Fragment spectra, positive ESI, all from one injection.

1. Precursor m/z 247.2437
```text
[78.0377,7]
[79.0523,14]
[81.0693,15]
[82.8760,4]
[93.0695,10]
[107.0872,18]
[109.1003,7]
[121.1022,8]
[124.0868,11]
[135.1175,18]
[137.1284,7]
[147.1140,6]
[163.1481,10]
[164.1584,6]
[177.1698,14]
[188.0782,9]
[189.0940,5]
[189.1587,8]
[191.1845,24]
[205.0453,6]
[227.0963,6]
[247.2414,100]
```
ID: Best ion formula, uncertain: C18H31+. tR 8.5 min.

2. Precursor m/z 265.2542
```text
[81.0680,3]
[83.0857,8] C6H11+
[93.0656,2]
[95.0844,7] C7H11+
[97.0656,2] C6H9O+
[97.1027,4]
[99.0760,1]
[107.0825,4]
[109.1027,4]
[111.1164,2] C8H15+
[113.1362,1]
[121.0988,10]
[123.1149,5]
[124.1165,1]
[125.0987,1]
[128.0808,2]
[135.1162,16] C10H15+
[137.1297,3]
[149.1315,5] C11H17+
[150.1416,2]
[151.1484,4] C11H19+
[152.1496,2]
[153.1341,2]
[154.1737,3]
[159.0842,2]
[163.1547,2]
[171.1715,1]
[177.1651,3]
[191.1083,1]
[191.1802,5] C14H23+ (loss of C4H10O)
[240.8879,1]
[241.1228,1]
[247.2428,27] C18H31+ (loss of H2O)
[248.2423,3]
[249.2506,1]
[265.2532,100] precursor
```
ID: C18H33O+; most likely C18H34O2 as [M+H-H2O]+. No structure assigned. A better scan would help confirm this. tR 8.5 min.

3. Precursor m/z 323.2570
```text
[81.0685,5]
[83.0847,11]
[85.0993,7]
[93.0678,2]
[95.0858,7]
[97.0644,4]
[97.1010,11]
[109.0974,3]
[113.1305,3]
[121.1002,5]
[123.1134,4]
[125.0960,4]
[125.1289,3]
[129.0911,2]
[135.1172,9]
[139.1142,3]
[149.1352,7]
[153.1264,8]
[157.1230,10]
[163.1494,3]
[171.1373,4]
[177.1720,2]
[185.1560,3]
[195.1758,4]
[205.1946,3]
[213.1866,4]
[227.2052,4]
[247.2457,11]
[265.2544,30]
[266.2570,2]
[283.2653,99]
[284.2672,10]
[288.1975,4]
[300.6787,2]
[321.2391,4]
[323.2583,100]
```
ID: Best ion formula, uncertain: C18H36NaO3+. tR 8.5 min.

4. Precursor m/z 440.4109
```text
[95.0862,1]
[96.0775,1]
[114.9869,1]
[128.0616,1]
[129.0689,1]
[131.0862,1]
[136.1259,1]
[140.0677,17]
[143.0832,2]
[151.1025,1]
[153.0115,1]
[161.1319,1]
[187.0080,1]
[253.1955,2]
[283.2651,31] C18H35O2+
[284.2645,2]
[285.2823,2]
[300.2901,12] C18H38NO2+
[301.2932,1]
[323.0939,1]
[323.2610,1]
[337.1768,1]
[339.2176,2]
[340.3220,37] C21H42NO2+
[341.3242,7]
[342.3311,2]
[357.1927,1]
[357.2349,2]
[367.2990,1]
[384.3478,3] C23H46NO3+ (loss of C4H8)
[385.3045,2]
[385.3558,1]
[403.3293,1]
[420.3285,2]
[421.3350,1]
[440.4102,100] precursor
```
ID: Best ion formula, uncertain: C27H54NO3+. A better scan would help confirm this. tR 8.5 min.

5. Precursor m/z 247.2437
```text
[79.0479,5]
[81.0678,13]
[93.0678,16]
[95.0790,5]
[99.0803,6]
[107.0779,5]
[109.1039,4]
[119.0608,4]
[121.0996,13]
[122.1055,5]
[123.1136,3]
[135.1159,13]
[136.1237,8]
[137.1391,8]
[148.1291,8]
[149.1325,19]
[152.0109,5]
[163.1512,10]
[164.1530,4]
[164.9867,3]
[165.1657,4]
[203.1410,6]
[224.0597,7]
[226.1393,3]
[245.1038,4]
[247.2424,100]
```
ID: Best ion formula, uncertain: C18H31+. tR 8.5 min.

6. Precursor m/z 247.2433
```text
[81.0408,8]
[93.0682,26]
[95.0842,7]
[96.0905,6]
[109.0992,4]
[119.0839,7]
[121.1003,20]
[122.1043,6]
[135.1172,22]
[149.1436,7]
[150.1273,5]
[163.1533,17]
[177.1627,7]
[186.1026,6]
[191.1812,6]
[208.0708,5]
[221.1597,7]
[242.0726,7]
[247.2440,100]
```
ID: The ion is C18H31+. tR 8.5 min.

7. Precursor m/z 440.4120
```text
[93.9971,1]
[102.0969,2]
[122.1071,2]
[123.1146,2]
[131.0871,2]
[140.0685,11]
[147.1114,1]
[155.9675,1]
[184.1708,1] C11H22NO+
[195.1387,2] C12H19O2+
[197.0830,1]
[208.7838,2]
[257.1740,2]
[267.1990,1]
[283.2252,2] C17H31O3+
[283.2640,19] C18H35O2+
[284.2641,3]
[298.2774,2]
[300.2905,8] C18H38NO2+
[301.2951,2]
[317.2596,1]
[339.1784,2]
[339.2186,2]
[340.3232,30] C21H42NO2+
[341.3289,8]
[357.2397,2]
[375.2033,2]
[384.3509,2]
[385.3068,1]
[385.3351,2]
[420.3178,4]
[433.3085,1]
[438.2991,2]
[438.3416,2]
[438.4273,2]
[440.4115,100] precursor
```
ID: Best ion formula, uncertain: C27H54NO3+. tR 8.6 min.

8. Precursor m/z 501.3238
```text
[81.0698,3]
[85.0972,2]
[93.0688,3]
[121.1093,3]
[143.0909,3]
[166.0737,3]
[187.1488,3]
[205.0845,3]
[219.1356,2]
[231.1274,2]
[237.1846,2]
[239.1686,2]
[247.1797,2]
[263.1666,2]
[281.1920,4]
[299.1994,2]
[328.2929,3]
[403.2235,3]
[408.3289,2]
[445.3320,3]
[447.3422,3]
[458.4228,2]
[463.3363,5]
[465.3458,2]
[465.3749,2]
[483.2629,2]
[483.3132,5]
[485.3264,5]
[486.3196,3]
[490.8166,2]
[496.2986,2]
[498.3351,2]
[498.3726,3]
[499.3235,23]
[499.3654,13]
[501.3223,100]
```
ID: Neutral losses: H2O to 483.3132. Low-mass fragments fit 81.0698 C6H9+. No confident formula. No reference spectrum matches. tR 8.6 min.

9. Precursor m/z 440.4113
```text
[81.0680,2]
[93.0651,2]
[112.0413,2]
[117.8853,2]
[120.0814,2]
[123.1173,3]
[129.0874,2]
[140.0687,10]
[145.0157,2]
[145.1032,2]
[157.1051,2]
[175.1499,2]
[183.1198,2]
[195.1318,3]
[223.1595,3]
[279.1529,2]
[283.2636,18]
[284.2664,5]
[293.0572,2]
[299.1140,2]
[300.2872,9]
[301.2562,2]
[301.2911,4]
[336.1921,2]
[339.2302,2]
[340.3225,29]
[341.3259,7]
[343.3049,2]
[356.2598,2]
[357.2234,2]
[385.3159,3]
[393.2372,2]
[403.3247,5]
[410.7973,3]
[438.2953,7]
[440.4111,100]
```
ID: Best ion formula, uncertain: C27H54NO3+. tR 8.6 min.

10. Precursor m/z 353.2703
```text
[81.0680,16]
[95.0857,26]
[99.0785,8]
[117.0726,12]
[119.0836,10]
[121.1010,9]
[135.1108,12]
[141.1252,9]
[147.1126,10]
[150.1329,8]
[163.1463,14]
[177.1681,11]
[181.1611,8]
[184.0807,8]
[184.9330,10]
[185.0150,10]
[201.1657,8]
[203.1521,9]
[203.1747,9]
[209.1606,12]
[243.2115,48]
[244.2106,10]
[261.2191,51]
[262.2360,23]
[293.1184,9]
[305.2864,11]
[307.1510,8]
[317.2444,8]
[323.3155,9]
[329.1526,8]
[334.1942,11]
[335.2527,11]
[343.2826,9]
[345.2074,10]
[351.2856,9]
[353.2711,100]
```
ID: The ion is C21H37O4+. tR 8.6 min.

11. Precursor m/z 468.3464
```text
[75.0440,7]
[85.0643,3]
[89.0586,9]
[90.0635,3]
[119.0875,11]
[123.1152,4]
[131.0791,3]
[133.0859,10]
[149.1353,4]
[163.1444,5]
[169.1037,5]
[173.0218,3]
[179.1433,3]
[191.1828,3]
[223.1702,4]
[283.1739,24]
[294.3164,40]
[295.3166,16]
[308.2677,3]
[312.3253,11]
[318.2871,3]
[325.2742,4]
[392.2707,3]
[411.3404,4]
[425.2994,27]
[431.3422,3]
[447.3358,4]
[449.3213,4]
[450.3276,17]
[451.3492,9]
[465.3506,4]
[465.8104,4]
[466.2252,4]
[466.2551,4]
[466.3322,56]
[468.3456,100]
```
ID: The ion is C23H51NO6P+. A better scan would help confirm this. tR 8.6 min.

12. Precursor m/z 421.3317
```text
[82.0726,3]
[109.0984,5]
[119.0868,3]
[121.0996,6]
[135.1170,9] C10H15+
[145.1015,8] C11H13+
[147.1160,4]
[159.1170,6] C12H15+
[161.1336,11] C12H17+
[163.1489,6] C12H19+
[171.1155,3]
[175.1499,3]
[187.1514,6]
[189.1289,3]
[189.1692,4]
[201.1619,5]
[203.1793,4]
[209.1530,3]
[215.1791,7] C16H23+
[229.1605,4]
[229.2018,4]
[263.2014,6] C17H27O2+
[275.2022,4]
[277.2179,4] C18H29O2+
[303.2289,5]
[321.2551,3]
[339.2715,11]
[340.2722,4]
[385.3110,100] C26H41O2+ (loss of 2 H2O)
[386.3141,18]
[387.3199,4]
[401.3016,3]
[403.3237,6]
[404.3234,4]
[419.3251,4]
[421.3329,6] precursor
```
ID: Tentatively CCOC(=O)CCC(C)C1CCC2C3CCC4CC(O)CCC4(C)C3CC(O)C12C or a related isomer (C26H44O4, [M+H]+). Likely class: Steroids and steroid derivatives. tR 8.6 min.
Structure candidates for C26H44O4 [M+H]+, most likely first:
- CCOC(=O)CCC(C)C1CCC2C3CCC4CC(O)CCC4(C)C3CC(O)C12C (0.19)
- CCOC(=O)CCC(C)C1CCC2C3CC(O)C4CC(O)CCC4(C)C3CCC12C (0.06)
- CCOC(=O)CCC(C)C1CCC2C3C(O)CC4CC(O)CCC4(C)C3CCC12C (0.05)
- none of these (0.70)

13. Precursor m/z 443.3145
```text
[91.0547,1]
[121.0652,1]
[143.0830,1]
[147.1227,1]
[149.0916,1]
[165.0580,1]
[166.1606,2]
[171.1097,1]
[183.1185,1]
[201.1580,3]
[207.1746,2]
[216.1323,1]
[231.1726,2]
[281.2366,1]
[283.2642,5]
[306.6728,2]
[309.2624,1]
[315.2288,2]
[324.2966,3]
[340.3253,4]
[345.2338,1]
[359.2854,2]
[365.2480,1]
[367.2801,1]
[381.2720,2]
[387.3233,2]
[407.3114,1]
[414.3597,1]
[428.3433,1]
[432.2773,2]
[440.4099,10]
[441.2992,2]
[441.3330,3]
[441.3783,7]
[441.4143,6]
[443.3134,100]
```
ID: The ion is C26H44NaO4+. Another ion of the same compound would help confirm this. tR 8.6 min.

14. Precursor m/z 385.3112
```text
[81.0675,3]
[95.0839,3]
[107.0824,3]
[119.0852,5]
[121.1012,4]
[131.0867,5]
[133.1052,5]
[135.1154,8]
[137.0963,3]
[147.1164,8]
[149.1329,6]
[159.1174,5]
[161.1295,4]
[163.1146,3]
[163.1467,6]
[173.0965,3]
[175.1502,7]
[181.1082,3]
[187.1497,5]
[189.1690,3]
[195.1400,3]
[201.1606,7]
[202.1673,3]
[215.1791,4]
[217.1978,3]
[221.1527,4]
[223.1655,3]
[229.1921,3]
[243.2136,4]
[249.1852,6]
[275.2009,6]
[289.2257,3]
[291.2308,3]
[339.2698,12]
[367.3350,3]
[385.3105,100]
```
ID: The ion is C26H41O2+. tR 8.7 min.

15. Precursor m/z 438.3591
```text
[81.0713,5]
[95.0836,3]
[109.0998,4]
[119.0863,4]
[133.0979,4]
[135.0789,3]
[145.1006,3]
[148.1211,3]
[161.1311,4]
[175.1120,3]
[175.1469,6] C13H19+
[189.1214,4]
[191.1447,5]
[203.1439,3]
[215.1763,7]
[221.1515,3]
[223.1681,6] C14H23O2+
[263.1970,3]
[283.2652,4]
[307.2742,3]
[321.2636,3]
[335.1905,3]
[336.1970,3]
[339.2655,4] C24H35O+ (loss of C2H13NO3)
[383.2967,6]
[385.2579,4]
[385.3105,100] C26H41O2+ (loss of 2 H2O + NH3)
[386.3141,19]
[401.2979,4]
[403.3198,23] C26H43O3+ (loss of H2O + NH3)
[404.3297,8]
[419.3130,9]
[420.3151,6]
[421.3335,13] C26H45O4+ (loss of NH3)
[436.2988,4]
[436.3410,11]
```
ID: Tentatively CCOC(=O)CCC(C)C1CCC2C3C(O)CC4CC(O)CCC4(C)C3CCC12C or a related isomer (C26H44O4, [M+NH4]+). Likely class: Steroids and steroid derivatives. tR 8.7 min.
Structure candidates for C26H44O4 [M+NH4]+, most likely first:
- CCOC(=O)CCC(C)C1CCC2C3C(O)CC4CC(O)CCC4(C)C3CCC12C (0.08)
- CCOC(=O)CCC(C)C1CCC2C3CC(O)C4CC(O)CCC4(C)C3CCC12C (0.06)
- CCOC(=O)CCC(C)C1CCC2C3CCC4CC(O)CCC4(C)C3CC(O)C12C (0.06)
- COC(=O)CCC(C)C1CCC2C3C(CCC12C)C1(C)CCC(O)CC1CC3(C)O (0.05)
- CCC1(O)CC2CC(O)CCC2(C)C2CCC3(C)C(C(C)CCC(=O)O)CCC3C21 (0.04)
- none of these (0.71)

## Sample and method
Species: Mus musculus
Acquired on: maXis
Study design: Mouse liver samples from models of steatohepatitis progressing to hepatocellular carcinoma (MUP-uPA diet model and STAM model) with different immune-deficient genotypes. Metabolomics compares genotypes against wild type.
Preparation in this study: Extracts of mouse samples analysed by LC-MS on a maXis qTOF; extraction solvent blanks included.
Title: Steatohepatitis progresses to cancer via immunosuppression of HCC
Keywords: HCC, NAFLD, NASH
Repository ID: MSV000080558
